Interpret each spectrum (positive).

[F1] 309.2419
55.0550 75 C4H7+
57.0705 55 C4H9+
67.0549 95 C5H7+
69.0704 68 C5H9+
71.0862 50 C5H11+
81.0704 100 C6H9+
93.0702 58 C7H9+
95.0858 88 C7H11+
107.0859 53 C8H11+
109.1015 54 C8H13+
-> Tentatively the lipid FA 18:3;O methyl ester (C19H32O3, [M+H]+). Estimated probability 0.62. Eluted at 0.1 min.

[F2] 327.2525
57.0706 71 C4H9+
67.0548 69 C5H7+
69.0705 64 C5H9+
71.0862 72 C5H11+
72.0813 46
81.0704 94 C6H9+
83.0861 45 C6H11+
95.0860 100 C7H11+
97.1017 44 C7H13+
109.1013 42 C8H13+
-> Ion C19H35O4+, likely [M+H]+ of C19H34O4; structure open. Estimated probability 0.70. Eluted at 0.1 min.

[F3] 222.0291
84.9117 6
86.0968 11 C5H12N+
96.9222 4
100.1124 4
104.1073 100 C5H14NO+ choline
105.1106 5
162.9556 10 C2H5KO4P+ (C3H9N lost)
164.9299 12
166.0022 3
222.0291 14 C5H14KNO4P+ precursor
-> Likely Phosphocholine, C[N+](C)(C)CCOP(=O)([O-])O (C5H14NO4P, [M+K]+). This scan alone may not settle the call. Estimated probability 0.71. Eluted at 0.3 min.
Possible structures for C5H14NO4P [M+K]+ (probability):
- Phosphocholine, C[N+](C)(C)CCOP(=O)([O-])O (0.71)
- none of these (0.29)

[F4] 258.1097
84.0812 13 C5H10N+
86.0968 34 C5H12N+
104.1072 100 C5H14NO+
112.1122 17 C7H14N+
112.8959 15
124.9998 21 C2H6O4P+
126.0662 16
132.1019 12 C6H14NO2+
201.9335 12
258.1101 29 C8H21NO6P+ precursor
-> Tentative composition C8H21NO6P+. Estimated probability 0.88. Eluted at 0.3 min.

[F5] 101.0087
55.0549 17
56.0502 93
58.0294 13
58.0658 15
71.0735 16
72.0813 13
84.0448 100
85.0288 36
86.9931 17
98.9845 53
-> Unassigned. Eluted at 0.3 min.

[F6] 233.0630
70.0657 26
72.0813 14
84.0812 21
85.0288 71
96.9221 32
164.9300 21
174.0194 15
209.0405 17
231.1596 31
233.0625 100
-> Unknown. Eluted at 0.3 min.

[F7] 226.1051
84.0812 38 C5H10N+
110.0714 62
112.0507 94
137.0457 21
156.0765 22
164.9299 26
167.0312 30 C6H8NaO4+ (C3H9N lost)
168.9636 20
169.9856 100
210.0870 17
-> Ion formula C9H17NNaO4+; adduct and structure open. This ion alone may not settle the call. Estimated probability 0.98. Eluted at 0.3 min.

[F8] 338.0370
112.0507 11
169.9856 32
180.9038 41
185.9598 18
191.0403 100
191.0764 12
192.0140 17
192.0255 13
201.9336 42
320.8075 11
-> By mass alone: 112.0507 C4H6N3O+. Eluted at 0.3 min.

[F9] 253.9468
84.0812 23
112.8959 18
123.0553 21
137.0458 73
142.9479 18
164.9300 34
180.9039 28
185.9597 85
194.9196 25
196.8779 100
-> Unassigned. Eluted at 0.3 min.

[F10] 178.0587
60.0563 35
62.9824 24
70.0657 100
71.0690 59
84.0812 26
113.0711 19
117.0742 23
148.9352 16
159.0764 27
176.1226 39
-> Tentative composition C6H9N3NaO2+. This ion alone may not settle the call. Much of the strong signal is not assigned to this ion. Eluted at 0.3 min.

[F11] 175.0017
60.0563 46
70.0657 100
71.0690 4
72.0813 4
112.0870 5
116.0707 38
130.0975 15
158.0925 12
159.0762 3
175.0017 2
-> No annotation. Eluted at 0.3 min.

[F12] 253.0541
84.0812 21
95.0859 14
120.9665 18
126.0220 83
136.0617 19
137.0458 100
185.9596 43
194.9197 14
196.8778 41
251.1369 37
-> By mass alone: 95.0859 C7H11+. Eluted at 0.4 min.

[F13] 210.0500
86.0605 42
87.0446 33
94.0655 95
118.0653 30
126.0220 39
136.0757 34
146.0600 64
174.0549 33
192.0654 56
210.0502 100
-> By mass alone: 87.0446 C4H7O2+, 86.0605 C4H8NO+. Eluted at 0.4 min.

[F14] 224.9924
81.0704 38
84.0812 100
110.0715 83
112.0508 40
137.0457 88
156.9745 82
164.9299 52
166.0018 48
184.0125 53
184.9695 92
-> Likely inorganic or metal-containing ion. This scan alone may not settle the call. Estimated probability 0.78. Eluted at 0.4 min.

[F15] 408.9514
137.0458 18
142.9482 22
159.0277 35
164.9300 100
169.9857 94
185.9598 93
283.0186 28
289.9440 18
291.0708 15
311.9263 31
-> Likely inorganic or metal-containing ion. Estimated probability 0.80. Eluted at 0.4 min.

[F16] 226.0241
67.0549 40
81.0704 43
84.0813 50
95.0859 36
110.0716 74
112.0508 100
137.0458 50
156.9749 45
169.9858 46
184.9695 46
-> By mass alone: 112.0508 C4H6N3O+. Eluted at 0.5 min.

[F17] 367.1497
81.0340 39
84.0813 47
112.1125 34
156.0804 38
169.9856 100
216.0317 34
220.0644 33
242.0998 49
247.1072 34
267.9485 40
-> By mass alone: 112.1125 C7H14N+, 84.0813 C5H10N+, 81.0340 C5H5O+. Eluted at 0.5 min.

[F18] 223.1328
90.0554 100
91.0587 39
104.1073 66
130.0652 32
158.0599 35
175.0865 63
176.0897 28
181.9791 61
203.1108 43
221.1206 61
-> By mass alone: 104.1073 C5H14NO+. Eluted at 0.6 min.

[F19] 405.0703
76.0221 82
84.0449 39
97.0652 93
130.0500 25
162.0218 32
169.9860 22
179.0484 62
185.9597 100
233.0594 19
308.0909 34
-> By mass alone: 130.0500 C5H8NO3+, 97.0652 C6H9O+, 84.0449 C4H6NO+. Eluted at 0.6 min.

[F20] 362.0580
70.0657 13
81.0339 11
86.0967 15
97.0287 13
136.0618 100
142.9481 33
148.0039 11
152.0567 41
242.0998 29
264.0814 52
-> Mass differences fit H3PO4 to 264.0814. By mass alone: 97.0287 C5H5O2+, 86.0967 C5H12N+, 81.0339 C5H5O+, 70.0657 C4H8N+. Eluted at 0.6 min.

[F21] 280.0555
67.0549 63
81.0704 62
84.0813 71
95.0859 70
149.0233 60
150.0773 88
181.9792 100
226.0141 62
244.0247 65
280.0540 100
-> By mass alone: 67.0549 C5H7+. Eluted at 0.6 min.

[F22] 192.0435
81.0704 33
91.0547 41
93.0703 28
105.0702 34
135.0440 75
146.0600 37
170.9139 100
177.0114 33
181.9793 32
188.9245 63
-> By mass alone: 81.0704 C6H9+. Eluted at 0.7 min.

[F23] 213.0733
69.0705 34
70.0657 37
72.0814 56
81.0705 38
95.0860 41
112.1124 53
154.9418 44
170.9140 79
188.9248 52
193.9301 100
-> By mass alone: 81.0705 C6H9+, 69.0705 C5H9+. Eluted at 0.7 min.

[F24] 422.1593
76.0221 99 C2H6NS+
84.0449 80 C4H6NO+
97.0651 100 C6H9O+
104.1071 28 C5H14NO+
116.0165 41 C4H6NOS+
130.0500 49 C5H8NO3+
162.0218 58
177.0328 71 C5H9N2O3S+
179.0484 92 C5H11N2O3S+
308.0911 67 C10H18N3O6S+
-> Ion C16H28N3O8S+, likely [M+H]+ of C16H27N3O8S; structure open. Estimated probability 0.83. Eluted at 0.8 min.
Possible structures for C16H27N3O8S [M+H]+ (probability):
- CCC(O)C(CC=O)SCC(NC(=O)CCC(N)C(=O)O)C(=O)NCC(=O)O (in silico) (0.13)
- none of these (0.87)

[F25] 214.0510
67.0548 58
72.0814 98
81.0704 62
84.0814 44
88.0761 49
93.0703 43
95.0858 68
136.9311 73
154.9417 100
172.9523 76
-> Not annotated. Eluted at 0.9 min.

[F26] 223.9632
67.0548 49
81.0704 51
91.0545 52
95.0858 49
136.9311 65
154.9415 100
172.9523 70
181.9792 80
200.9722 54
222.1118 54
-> Not annotated. Eluted at 1.0 min.

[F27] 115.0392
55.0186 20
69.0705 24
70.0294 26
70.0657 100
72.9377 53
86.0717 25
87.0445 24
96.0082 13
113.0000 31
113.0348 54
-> Mass differences fit CO to 87.0445, C2H4O2 to 55.0186. By mass alone: 87.0445 C4H7O2+, 70.0294 C3H4NO+, 55.0186 C3H3O+. Eluted at 1.0 min.

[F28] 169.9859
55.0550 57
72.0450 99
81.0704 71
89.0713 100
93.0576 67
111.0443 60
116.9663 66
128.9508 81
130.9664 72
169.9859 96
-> Unknown. Eluted at 1.0 min.

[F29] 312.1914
57.0705 15 C4H9+
69.0705 18 C5H9+
79.0546 13 C6H7+
81.0703 13 C6H9+
91.0547 21 C7H7+
95.0857 16 C7H11+
110.0715 85 C5H8N3+
156.0769 14 C6H10N3O2+
266.1859 34 C14H24N3O2+ (CH2O2 lost)
312.1911 100 C15H26N3O4+ precursor
-> Ion C15H26N3O4+, likely [M+H]+ of C15H25N3O4; structure open. Estimated probability 0.81. Eluted at 1.1 min.
Possible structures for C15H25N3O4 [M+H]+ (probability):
- O=C(CCCCCCCCO)NC(Cc1cnc[nH]1)C(=O)O (in silico) (0.07)
- CCCCCCCC(O)C(=O)NC(Cc1cnc[nH]1)C(=O)O (in silico) (0.06)
- none of these (0.87)

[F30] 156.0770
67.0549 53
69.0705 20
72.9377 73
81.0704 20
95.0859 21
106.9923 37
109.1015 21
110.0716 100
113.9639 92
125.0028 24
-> histidine, NC(Cc1c[nH]cn1)C(=O)O; C6H9N3O2, [M+H]+. No standard was run. Eluted at 1.1 min.

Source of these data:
Organism: Mus musculus
Acquired on: Q Exactive
Extract: methanol-water (1:1)
Material: heart slices
Treatment: vehicle
Latitude and longitude as deposited: 35.19 N, 97.44 W
Method: C8 column, positive mode, Q Exactive
Study: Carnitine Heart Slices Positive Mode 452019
